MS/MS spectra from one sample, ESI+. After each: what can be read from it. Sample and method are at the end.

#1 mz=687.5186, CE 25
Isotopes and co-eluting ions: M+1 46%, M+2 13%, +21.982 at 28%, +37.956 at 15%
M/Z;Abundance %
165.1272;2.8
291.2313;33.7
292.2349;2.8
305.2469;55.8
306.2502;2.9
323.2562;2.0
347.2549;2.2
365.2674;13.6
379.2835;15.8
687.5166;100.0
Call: Tentatively CCCCCc1cc(C)c(CCCCCCCCC(=O)OCC(CO)OC(=O)CCCCCCCCCCc2oc(CCC)c(C)c2C)o1 or a related isomer (C42H70O7, [M+H]+). Class: Fatty Acyls. (p = 0.53). Eluted at 1135 s.
Peaks: 165.1272 C11H17O+; 291.2313 C19H31O2+; 305.2469 C20H33O2+; 365.2674 C22H37O4+; 379.2835 C23H39O4+; 687.5166 C42H71O7+ precursor
Structure candidates for C42H70O7 [M+H]+, most likely first: CCCCCc1cc(C)c(CCCCCCCCC(=O)OC(CO)COC(=O)CCCCCCCCc2oc(CCCCC)c(C)c2C)o1 (0.12); CCCCCc1cc(C)c(CCCCCCCCC(=O)OCC(CO)OC(=O)CCCCCCCCc2oc(CCCCC)c(C)c2C)o1 (0.12); CCCCCc1cc(C)c(CCCCCCCCC(=O)OCC(CO)OC(=O)CCCCCCCCCCc2oc(CCC)c(C)c2C)o1 (0.04); something else (0.72)

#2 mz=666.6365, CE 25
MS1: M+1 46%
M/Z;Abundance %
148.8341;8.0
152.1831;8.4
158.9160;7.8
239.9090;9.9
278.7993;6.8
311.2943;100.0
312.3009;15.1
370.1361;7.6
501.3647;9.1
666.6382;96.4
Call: Ion formula probably C42H84NO4+. This scan alone may not settle the call. Eluted at 1082 s.

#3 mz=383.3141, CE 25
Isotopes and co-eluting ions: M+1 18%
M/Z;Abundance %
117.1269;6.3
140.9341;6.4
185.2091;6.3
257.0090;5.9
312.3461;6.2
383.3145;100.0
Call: Ion formula probably C23H43O4+. This scan alone may not settle the call. Eluted at 1086 s.

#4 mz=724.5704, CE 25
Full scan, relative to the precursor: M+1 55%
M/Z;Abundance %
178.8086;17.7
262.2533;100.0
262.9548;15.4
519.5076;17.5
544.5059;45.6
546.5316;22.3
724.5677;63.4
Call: Composition C42H78NO8+; not identified further. This scan alone may not settle the call. Eluted at 1071 s.

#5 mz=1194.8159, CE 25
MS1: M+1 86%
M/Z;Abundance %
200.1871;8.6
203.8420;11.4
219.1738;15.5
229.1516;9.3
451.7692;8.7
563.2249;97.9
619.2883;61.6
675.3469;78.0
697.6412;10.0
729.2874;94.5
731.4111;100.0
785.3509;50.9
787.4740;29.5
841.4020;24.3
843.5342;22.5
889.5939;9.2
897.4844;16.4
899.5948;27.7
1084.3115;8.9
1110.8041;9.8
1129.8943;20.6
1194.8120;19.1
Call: [M+NH4]+ of C73H108O12: Antioxidant 1010, CC(C)(C)c1cc(CCC(=O)OCC(COC(=O)CCc2cc(C(C)(C)C)c(O)c(C(C)(C)C)c2)(COC(=O)CCc2cc(C(C)(C)C)c(O)c(C(C)(C)C)c2)COC(=O)CCc2cc(C(C)(C)C)c(O)c(C(C)(C)C)c2)cc(C(C)(C)C)c1O. Eluted at 1141 s.

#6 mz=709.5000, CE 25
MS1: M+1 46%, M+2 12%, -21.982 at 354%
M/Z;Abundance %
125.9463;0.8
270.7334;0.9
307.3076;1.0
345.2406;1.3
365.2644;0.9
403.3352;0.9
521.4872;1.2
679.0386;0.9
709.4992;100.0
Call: Ion formula probably C42H70NaO7+. Eluted at 1140 s.

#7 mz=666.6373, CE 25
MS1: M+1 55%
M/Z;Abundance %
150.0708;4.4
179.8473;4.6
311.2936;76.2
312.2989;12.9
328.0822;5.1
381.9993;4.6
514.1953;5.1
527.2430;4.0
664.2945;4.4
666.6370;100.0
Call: Ion formula probably C42H84NO4+. This scan alone may not settle the call. (p = 0.87). Eluted at 1088 s.
Peaks: 311.2936 C20H39O2+; 666.6370 C42H84NO4+ precursor
Structure candidates for C42H84NO4 [M]+, most likely first: dimethylbis[2-(octadecanoyloxy)ethyl]azanium, CCCCCCCCCCCCCCCCCC(=O)OCC[N+](C)(C)CCOC(=O)CCCCCCCCCCCCCCCCC (0.23); something else (0.77)

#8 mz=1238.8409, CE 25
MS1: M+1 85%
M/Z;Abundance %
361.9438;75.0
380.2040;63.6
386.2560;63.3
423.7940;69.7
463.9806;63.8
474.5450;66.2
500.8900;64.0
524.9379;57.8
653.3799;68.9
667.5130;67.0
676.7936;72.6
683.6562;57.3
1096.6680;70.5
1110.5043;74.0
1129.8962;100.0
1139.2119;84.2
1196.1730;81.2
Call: Ion formula probably C63H113N11NaO12+. This scan alone may not settle the call. Some main peaks are unassigned, so the spectrum may be mixed. Eluted at 1061 s.

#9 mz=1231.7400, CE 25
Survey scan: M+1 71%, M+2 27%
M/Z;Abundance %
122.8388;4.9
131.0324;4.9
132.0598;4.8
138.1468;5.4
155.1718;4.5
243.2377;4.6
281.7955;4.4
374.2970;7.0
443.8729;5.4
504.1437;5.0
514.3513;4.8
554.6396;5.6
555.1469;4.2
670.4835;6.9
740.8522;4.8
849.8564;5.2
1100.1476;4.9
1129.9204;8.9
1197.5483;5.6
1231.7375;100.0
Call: Ion formula probably C61H105KN10NaO12+. This ion alone may not settle the call. Eluted at 1043 s.

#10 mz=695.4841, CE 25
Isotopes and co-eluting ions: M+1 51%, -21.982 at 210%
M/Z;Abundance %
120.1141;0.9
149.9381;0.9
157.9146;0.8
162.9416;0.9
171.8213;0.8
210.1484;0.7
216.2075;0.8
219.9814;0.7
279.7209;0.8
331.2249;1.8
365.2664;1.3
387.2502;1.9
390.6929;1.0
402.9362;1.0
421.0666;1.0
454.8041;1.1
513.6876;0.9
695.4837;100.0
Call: Composition C41H68NaO7+; not identified further. This ion alone may not settle the call. Eluted at 1112 s.

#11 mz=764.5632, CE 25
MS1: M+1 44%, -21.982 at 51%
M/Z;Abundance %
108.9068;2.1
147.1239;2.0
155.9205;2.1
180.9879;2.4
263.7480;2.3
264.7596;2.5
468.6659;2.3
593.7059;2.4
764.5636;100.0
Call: Ion formula probably C42H79NNaO9+. This ion alone may not settle the call. Eluted at 1059 s.

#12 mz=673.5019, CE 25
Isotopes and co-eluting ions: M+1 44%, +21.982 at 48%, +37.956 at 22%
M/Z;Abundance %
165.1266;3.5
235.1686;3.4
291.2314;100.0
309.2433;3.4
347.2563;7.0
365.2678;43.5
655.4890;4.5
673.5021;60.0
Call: Composition C41H69O7+; not identified further. Eluted at 1110 s.

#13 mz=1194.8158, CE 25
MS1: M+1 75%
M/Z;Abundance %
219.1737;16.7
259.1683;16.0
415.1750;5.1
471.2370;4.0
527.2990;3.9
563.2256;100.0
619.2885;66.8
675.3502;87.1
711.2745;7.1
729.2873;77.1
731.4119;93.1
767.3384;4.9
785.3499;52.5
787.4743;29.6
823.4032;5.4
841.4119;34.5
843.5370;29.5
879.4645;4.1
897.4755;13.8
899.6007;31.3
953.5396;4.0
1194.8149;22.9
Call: Ion formula probably C73H112NO12+. (p = 0.35). Eluted at 1116 s.
Peaks: 219.1737 C15H23O+; 259.1683 C17H23O2+; 675.3502 C40H51O9+; 729.2873 C41H45O12+; 731.4119 C44H59O9+; 785.3499 C45H53O12+; 787.4743 C48H67O9+; 841.4119 C49H61O12+; 843.5370 C52H75O9+; 897.4755 C53H69O12+; 1194.8149 C73H112NO12+ precursor

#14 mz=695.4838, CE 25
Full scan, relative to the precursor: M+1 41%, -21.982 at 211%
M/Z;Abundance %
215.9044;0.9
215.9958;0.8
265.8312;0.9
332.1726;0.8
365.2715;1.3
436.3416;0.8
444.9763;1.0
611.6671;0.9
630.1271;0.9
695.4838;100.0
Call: Composition C41H68NaO7+; not identified further. This ion alone may not settle the call. Eluted at 1125 s.

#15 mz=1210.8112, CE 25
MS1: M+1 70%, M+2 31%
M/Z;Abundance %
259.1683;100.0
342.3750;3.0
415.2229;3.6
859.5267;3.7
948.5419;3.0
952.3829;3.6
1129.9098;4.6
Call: Ion formula probably C61H109N11NaO12+. (p = 0.53). Eluted at 1045 s.
Peaks: 259.1683 C17H23O2+
Structure candidates for C61H109N11O12 [M+Na]+, most likely first: Cyclosporin B, CC=CCC(C)C(O)C1C(=O)NC(C)C(=O)N(C)CC(=O)N(C)C(CC(C)C)C(=O)NC(C(C)C)C(=O)N(C)C(CC(C)C)C(=O)NC(C)C(=O)NC(C)C(=O)N(C)C(CC(C)C)C(=O)N(C)C(CC(C)C)C(=O)N(C)C(C(C)C)C(=O)N1C (0.14); Cyclosporin E, CC=CCC(C)C(O)C1C(=O)NC(CC)C(=O)N(C)CC(=O)N(C)C(CC(C)C)C(=O)NC(C(C)C)C(=O)N(C)C(CC(C)C)C(=O)NC(C)C(=O)NC(C)C(=O)N(C)C(CC(C)C)C(=O)N(C)C(CC(C)C)C(=O)NC(C(C)C)C(=O)N1C (0.04); something else (0.82)

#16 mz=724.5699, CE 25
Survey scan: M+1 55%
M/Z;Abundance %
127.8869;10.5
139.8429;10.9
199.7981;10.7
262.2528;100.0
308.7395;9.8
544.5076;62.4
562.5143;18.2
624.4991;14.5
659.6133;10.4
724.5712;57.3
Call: Composition C42H78NO8+; not identified further. Eluted at 1064 s.

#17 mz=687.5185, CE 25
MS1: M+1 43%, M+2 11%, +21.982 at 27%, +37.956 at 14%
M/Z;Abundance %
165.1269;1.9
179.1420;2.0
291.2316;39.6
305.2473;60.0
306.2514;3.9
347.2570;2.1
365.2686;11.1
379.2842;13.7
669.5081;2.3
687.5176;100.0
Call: Composition C42H71O7+; not identified further. Eluted at 1143 s.

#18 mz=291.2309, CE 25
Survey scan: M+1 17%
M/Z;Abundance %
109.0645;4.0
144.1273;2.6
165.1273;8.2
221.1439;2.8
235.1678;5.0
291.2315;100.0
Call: Ion formula probably C19H31O2+. (p = 0.83). Eluted at 1132 s.
Peaks: 109.0645 C7H9O+; 165.1273 C11H17O+; 235.1678 C15H23O2+ (loss of C4H8); 291.2315 C19H31O2+ precursor
Structure candidates for C19H30O2 [M+H]+, most likely first: p-Tolyl laurate, CCCCCCCCCCCC(=O)Oc1ccc(C)cc1 (0.14); something else (0.86)

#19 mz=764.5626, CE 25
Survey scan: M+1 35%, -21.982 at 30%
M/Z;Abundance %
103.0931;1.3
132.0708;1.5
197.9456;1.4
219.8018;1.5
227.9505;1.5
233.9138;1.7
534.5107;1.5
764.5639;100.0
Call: Composition C42H79NNaO9+; not identified further. This ion alone may not settle the call. Eluted at 1067 s.

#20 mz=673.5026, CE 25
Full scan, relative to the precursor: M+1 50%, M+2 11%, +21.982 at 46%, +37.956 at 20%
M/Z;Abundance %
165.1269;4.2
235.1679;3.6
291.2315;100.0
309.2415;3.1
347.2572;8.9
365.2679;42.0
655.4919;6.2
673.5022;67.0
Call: Composition C41H69O7+; not identified further. Eluted at 1121 s.

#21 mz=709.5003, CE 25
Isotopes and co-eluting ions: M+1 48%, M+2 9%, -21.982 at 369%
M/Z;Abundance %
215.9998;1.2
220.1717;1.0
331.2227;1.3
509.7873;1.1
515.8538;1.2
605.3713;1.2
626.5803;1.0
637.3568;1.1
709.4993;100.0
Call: Composition C42H70NaO7+; not identified further. This ion alone may not settle the call. Eluted at 1144 s.

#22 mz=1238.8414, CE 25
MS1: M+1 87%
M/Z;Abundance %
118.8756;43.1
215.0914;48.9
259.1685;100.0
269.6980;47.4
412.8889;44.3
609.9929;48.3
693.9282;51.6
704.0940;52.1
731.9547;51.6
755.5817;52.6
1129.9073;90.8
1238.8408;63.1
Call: Ion formula probably C63H113N11NaO12+. This scan alone may not settle the call. Some main peaks are unassigned, so the spectrum may be mixed. Eluted at 1055 s.

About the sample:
Organism or sample type: Hevea guianensis
Acquired on: Thermo LTQ XL
Method: positive mode, reversed phase C18
Material: latex
Sample metadata: chromatography: Reversed phase; CERI L-column3 C18 Metal-Free column (100 x 2mm, 2µm)
Project: Comprehensive lipidomic analysis of six Hevea species and varieties related to latex biosynthesis
